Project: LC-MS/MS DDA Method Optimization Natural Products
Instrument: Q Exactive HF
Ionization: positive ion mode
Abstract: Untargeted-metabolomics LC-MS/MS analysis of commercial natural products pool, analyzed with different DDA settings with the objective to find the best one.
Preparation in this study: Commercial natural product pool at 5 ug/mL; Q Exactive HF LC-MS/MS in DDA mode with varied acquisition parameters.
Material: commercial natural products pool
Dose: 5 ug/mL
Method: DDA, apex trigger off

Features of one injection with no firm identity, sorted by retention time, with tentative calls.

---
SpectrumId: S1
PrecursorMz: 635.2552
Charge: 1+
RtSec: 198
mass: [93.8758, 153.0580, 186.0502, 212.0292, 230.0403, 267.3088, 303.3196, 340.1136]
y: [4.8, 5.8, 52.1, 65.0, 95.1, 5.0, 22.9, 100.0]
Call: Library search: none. Formula candidates: C29H47O11S2+ (score 0.18, explains 80%).

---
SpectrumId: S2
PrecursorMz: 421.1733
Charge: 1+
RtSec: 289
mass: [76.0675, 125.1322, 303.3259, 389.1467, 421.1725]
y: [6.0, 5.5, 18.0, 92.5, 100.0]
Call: Best ion formula, uncertain: C22H26N2NaO5+. Another ion of the same compound would help confirm this. Confidence 0.87.
Peak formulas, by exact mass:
421.1725 C22H26N2NaO5+ precursor
389.1467 C21H22N2NaO4+ (CH4O lost)
125.1322 C9H17+

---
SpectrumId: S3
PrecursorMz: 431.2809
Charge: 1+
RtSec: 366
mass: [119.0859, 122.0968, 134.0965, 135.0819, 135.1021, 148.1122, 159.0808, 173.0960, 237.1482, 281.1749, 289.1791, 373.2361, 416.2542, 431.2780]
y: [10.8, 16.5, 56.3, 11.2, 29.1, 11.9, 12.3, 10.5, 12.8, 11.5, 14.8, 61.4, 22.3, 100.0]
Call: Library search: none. No formula scored well. Fragments with one fitting formula: 173.0960 C12H13O+, 148.1122 C10H14N+, 135.1021 C6H15O3+, 134.0965 C9H12N+, 122.0968 C8H12N+, 119.0859 C9H11+.

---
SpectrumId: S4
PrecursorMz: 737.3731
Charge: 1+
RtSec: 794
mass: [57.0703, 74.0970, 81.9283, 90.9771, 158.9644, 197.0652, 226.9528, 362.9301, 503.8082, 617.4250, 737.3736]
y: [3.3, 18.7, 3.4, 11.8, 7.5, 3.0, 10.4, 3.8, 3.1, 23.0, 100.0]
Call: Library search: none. No formula scored well. Fragments with one fitting formula: 74.0970 C4H12N+, 57.0703 C4H9+.

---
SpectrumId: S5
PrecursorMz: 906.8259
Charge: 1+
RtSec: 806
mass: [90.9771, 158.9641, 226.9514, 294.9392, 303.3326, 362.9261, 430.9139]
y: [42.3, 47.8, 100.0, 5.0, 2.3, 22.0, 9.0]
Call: Probably not a sample metabolite as such: salt cluster ion, C13H13O26Na14+. This scan alone may not settle the call. Confidence 0.88.
